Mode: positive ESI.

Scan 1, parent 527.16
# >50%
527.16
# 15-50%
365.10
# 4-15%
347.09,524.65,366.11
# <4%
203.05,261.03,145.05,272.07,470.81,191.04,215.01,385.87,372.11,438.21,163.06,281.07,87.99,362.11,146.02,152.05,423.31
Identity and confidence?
Tentative composition C18H32NaO16+. A better scan would help confirm this. It comes off at 62 s.

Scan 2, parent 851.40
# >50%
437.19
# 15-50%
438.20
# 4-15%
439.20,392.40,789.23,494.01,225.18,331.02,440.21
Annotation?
Tentative composition C48H60NaO12+. A better scan would help confirm this. It comes off at 782 s.
Possible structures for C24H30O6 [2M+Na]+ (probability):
Eplerenone, COC(=O)C1CC2=CC(=O)CCC2(C)C23OC2CC2(C)C(CCC24CCC(=O)O4)C13: 0.30
not listed: 0.70

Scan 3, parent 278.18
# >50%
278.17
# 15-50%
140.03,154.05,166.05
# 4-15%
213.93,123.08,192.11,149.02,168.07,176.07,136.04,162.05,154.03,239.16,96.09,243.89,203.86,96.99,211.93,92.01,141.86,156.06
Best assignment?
C16H24NO3+; most likely C16H23NO3 as [M+H]+. No structure assigned. It comes off at 888 s.

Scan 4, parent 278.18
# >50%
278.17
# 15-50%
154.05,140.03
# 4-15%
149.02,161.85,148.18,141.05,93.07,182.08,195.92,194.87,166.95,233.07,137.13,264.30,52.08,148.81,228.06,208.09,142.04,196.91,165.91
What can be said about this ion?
Tentative composition C16H24NO3+. A better scan would help confirm this. It comes off at 890 s.

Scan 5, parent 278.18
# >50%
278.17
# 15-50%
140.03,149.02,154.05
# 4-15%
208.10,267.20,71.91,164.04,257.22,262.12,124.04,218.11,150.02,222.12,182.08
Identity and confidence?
Tentative composition C16H24NO3+. It comes off at 1019 s.

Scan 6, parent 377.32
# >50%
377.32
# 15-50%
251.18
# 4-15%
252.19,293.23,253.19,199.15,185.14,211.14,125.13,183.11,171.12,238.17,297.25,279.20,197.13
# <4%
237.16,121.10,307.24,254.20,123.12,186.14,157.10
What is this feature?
C28H41+; most likely C28H44O2 as [M+H-2H2O]+. No structure assigned. It comes off at 1067 s.

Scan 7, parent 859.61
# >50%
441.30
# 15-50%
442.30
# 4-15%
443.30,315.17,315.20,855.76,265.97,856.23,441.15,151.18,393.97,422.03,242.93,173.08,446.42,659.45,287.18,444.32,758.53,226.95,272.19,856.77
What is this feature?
Composition C52H84NaO8+; not identified further. A better scan would help confirm this. It comes off at 1129 s.

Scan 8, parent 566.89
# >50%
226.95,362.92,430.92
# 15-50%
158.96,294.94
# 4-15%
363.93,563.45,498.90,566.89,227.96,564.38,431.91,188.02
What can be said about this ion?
Reads as inorganic or metal-containing ion. It comes off at 1195 s.

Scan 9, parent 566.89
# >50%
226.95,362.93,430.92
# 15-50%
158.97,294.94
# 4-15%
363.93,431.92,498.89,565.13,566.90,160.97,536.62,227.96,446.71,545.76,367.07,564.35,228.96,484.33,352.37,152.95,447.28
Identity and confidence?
Reads as inorganic or metal-containing ion. It comes off at 1196 s.

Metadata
Source given for the study: Microbial and fungal isolates from lichen
Mass spectrometer: maXis
Preparation in this study: Agar plugs extracted with 4:1 ethyl acetate-methanol plus 0.1% TFA, sonicated, dried, resuspended in acetonitrile; UHPLC Kinetex C18 with water/acetonitrile formic acid gradient, maXis Q-TOF, ESI positive, data-dependent MS/MS.
Sample metadata: material: agar culture extract
Project: Lichen isolates
Accession: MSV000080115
